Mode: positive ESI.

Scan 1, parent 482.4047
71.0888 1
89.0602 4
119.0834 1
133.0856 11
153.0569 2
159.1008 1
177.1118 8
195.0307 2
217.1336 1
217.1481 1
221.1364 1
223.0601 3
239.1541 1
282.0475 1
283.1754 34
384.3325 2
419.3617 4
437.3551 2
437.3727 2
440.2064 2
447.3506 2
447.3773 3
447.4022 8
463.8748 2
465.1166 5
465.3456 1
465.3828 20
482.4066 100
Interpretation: Likely formula C25H52O7 ([M+NH4]+, ion C25H56NO7+). (p = 0.88). Eluted at 218 s.
Peaks: 159.1008: C8H15O3+; 283.1754: C12H27O7+ loss of C13H29N; 465.3828: C25H53O7+ loss of NH3; 482.4066: C25H56NO7+ precursor
Chance of each structure for C25H52O7 [M+NH4]+: CCCCCCCCCCCCCOCCOCCOCCOCCOCCOCCO 0.19; CCCCCCCCCCCC(C)OCCOCCOCCOCCOCCOCCO (in silico) 0.10; something else 0.71

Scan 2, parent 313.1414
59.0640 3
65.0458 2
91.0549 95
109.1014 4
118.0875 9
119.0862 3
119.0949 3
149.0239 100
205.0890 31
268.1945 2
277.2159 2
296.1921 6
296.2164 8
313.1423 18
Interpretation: Small ions: 118.0875 C5H12NO2+, 91.0549 C7H7+. Eluted at 219 s.

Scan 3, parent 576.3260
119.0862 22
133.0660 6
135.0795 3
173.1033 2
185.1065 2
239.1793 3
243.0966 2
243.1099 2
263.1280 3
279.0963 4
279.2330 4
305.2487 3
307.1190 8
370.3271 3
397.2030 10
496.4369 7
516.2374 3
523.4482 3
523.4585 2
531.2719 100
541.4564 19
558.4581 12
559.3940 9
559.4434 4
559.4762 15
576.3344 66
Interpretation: Neutral losses: C2H7N to 531.2719. Small ions: 119.0862 C9H11+. Eluted at 223 s.

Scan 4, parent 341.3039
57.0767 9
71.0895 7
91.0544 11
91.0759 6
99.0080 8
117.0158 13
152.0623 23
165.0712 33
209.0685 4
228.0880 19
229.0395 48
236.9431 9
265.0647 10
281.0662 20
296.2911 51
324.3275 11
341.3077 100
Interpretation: Ion formula probably C21H41O3+. Another ion of the same compound would help confirm this. Eluted at 230 s.

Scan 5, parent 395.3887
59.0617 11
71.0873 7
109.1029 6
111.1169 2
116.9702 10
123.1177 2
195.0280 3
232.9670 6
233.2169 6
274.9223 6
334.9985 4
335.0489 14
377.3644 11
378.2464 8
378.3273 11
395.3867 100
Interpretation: Small ions: 123.1177 C9H15+, 111.1169 C8H15+, 109.1029 C8H13+, 59.0617 C2H7N2+. Eluted at 230 s.

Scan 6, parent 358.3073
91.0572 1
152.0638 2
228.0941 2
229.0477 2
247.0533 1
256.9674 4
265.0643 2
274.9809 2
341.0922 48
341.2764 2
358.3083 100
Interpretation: Ion formula C22H41NNaO+; adduct and structure open. Another ion of the same compound would help confirm this. Eluted at 235 s.

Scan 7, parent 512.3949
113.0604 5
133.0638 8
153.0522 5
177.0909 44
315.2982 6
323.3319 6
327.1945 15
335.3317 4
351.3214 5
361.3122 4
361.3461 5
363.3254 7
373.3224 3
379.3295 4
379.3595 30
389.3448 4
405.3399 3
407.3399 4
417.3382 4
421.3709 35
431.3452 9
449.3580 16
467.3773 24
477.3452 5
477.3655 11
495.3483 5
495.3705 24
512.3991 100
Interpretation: Likely formula C29H50O6 ([M+NH4]+, ion C29H54NO6+). (p = 0.84). Eluted at 236 s.
Peaks: 113.0604: C6H9O2+; 133.0638: C9H9O+; 177.0909: C11H13O2+; 323.3319: C22H43O+ loss of C7H11NO5; 335.3317: C23H43O+ loss of C6H11NO5; 361.3122: C24H41O2+ loss of C5H13NO4; 361.3461: C25H45O+ loss of C4H9NO5; 363.3254: C24H43O2+ loss of C5H11NO4; 379.3595: C25H47O2+ loss of C4H7NO4; 389.3448: C26H45O2+ loss of C3H9NO4; 405.3399: C26H45O3+ loss of C3H9NO3; 417.3382: C27H45O3+ loss of C2H9NO3; 421.3709: C27H49O3+ loss of C2H5NO3; 467.3773: C28H51O5+ loss of CH3NO; 495.3705: C29H51O6+ loss of NH3; 512.3991: C29H54NO6+ precursor

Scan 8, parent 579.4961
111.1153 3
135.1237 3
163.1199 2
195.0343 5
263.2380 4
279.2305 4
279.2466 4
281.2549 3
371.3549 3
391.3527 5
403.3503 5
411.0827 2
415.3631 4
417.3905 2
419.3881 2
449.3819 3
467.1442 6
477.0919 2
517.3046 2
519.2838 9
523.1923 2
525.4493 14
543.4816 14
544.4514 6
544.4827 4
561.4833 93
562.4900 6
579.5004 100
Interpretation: Likely formula C36H66O5 ([M+H]+, ion C36H67O5+). Eluted at 237 s.

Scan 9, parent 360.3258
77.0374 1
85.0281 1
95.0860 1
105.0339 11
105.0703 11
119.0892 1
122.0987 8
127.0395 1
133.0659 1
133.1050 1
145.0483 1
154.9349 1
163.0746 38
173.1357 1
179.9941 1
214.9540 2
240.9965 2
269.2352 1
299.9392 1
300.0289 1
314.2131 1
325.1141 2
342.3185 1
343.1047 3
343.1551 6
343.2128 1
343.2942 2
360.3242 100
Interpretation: Ion formula C24H42NO+; adduct and structure open. Eluted at 238 s.

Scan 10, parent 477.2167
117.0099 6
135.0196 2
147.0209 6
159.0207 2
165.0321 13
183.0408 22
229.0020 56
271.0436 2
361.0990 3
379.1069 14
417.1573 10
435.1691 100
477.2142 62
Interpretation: Ion formula probably C22H39O7P2+. Class: Benzene and substituted derivatives. (p = 0.74). Eluted at 243 s.
Peaks: 147.0209: C5H8O3P+; 165.0321: C5H10O4P+; 229.0020: C5H11O6P2+; 379.1069: C15H25O7P2+ loss of C7H14; 417.1573: C19H31O6P2+ loss of C3H8O; 435.1691: C19H33O7P2+ loss of C3H6; 477.2142: C22H39O7P2+ precursor

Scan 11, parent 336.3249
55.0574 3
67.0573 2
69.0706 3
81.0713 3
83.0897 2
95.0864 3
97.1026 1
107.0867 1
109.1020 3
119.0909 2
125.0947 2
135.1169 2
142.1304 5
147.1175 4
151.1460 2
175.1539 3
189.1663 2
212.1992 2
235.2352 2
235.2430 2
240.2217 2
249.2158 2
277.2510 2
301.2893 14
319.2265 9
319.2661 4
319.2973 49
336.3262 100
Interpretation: Ion formula probably C22H42NO+. (p = 0.74). Eluted at 249 s.
Peaks: 69.0706: C5H9+; 81.0713: C6H9+; 95.0864: C7H11+; 109.1020: C8H13+; 147.1175: C11H15+ loss of C11H27NO; 235.2430: C17H31+ loss of C5H11NO; 277.2510: C19H33O+ loss of C3H9N; 301.2893: C22H37+ loss of H2O + NH3; 319.2973: C22H39O+ loss of NH3; 336.3262: C22H42NO+ precursor

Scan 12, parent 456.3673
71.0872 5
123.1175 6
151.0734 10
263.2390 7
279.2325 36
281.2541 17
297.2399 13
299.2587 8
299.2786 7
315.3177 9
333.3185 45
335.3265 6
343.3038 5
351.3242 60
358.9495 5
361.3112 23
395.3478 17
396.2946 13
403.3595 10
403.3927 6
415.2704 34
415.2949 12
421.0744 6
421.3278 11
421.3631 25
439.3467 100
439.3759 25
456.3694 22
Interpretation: Likely formula C26H46O5 ([M+NH4]+, ion C26H50NO5+). This scan alone may not settle the call. (p = 0.84). Eluted at 250 s.
Peaks: 123.1175: C9H15+; 263.2390: C18H31O+ loss of C8H19NO4; 279.2325: C18H31O2+ loss of C8H19NO3; 299.2587: C18H35O3+ loss of C8H15NO2; 333.3185: C23H41O+ loss of C3H9NO4; 351.3242: C23H43O2+ loss of C3H7NO3; 361.3112: C24H41O2+ loss of C2H9NO3; 439.3467: C26H47O5+ loss of NH3; 456.3694: C26H50NO5+ precursor
Chance of each structure for C26H46O5 [M+NH4]+: CCCCCCCCCCCCCCCCCC=C1CC(CO)(COC(C)=O)OC1=O 0.21; something else 0.79

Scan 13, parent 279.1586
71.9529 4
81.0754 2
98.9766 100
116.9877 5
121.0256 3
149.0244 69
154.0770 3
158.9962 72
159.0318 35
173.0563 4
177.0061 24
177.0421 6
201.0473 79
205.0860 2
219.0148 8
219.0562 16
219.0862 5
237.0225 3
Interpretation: Ion formula probably C16H23O4+. May be an in-source fragment. Some main peaks are unassigned, so the spectrum may be mixed. Eluted at 253 s.

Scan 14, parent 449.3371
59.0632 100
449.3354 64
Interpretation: Ion formula probably C26H45N2O4+. Another ion of the same compound would help confirm this. Some main peaks are unassigned, so the spectrum may be mixed. Eluted at 254 s.

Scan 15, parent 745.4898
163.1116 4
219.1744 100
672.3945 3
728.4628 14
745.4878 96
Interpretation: [M+NH4]+ of C44H61N3O6; best candidate, uncertain: CC(C)(C)c1cc(Cn2c(=O)n(Cc3cc(C(C)(C)C)c(O)c(C(C)(C)C)c3)c(=O)n(Cc3cc(C(C)(C)C)c(O)c(C(C)(C)C)c3)c2=O)ccc1O. Class: Benzene and substituted derivatives. (p = 0.67). Eluted at 260 s.
Peaks: 163.1116: C11H15O+; 219.1744: C15H23O+; 728.4628: C44H62N3O6+ loss of NH3; 745.4878: C44H65N4O6+ precursor
Chance of each structure for C44H61N3O6 [M+NH4]+: CC(C)(C)c1cc(Cn2c(=O)n(Cc3cc(C(C)(C)C)c(O)c(C(C)(C)C)c3)c(=O)n(Cc3cc(C(C)(C)C)c(O)c(C(C)(C)C)c3)c2=O)ccc1O 0.67; something else 0.33

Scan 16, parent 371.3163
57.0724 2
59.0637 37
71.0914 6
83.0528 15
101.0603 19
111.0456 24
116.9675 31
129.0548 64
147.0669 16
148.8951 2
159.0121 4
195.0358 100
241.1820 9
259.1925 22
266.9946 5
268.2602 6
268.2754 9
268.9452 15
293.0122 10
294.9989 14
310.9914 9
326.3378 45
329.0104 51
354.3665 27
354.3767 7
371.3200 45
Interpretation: Ion formula probably C22H43O4+. This scan alone may not settle the call. Eluted at 260 s.

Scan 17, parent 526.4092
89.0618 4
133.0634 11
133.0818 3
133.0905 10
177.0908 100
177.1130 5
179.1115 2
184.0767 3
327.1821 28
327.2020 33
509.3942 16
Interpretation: Tentative formulas, best first: C30H56NO6+ (63% of fragment height). Assuming C30H56NO6+: assigned ions: 327.1821 C17H27O6+, 177.0908 C11H13O2+. Eluted at 264 s.

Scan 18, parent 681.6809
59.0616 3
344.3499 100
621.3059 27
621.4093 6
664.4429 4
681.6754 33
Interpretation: Tentative formulas, best first: C43H89N2O3+ (46% of fragment height). Eluted at 280 s.

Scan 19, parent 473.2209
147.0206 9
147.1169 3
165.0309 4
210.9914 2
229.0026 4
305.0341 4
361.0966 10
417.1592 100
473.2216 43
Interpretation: Neutral losses: C4H8 to 417.1592. Tentative formulas, best first: C23H39O6P2+ (100% of fragment height). Eluted at 283 s.

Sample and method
Source: Homo sapiens
Time: 3 months
Material: serum
Treatment: aromatase inhibitor therapy
Method: positive mode
Clinical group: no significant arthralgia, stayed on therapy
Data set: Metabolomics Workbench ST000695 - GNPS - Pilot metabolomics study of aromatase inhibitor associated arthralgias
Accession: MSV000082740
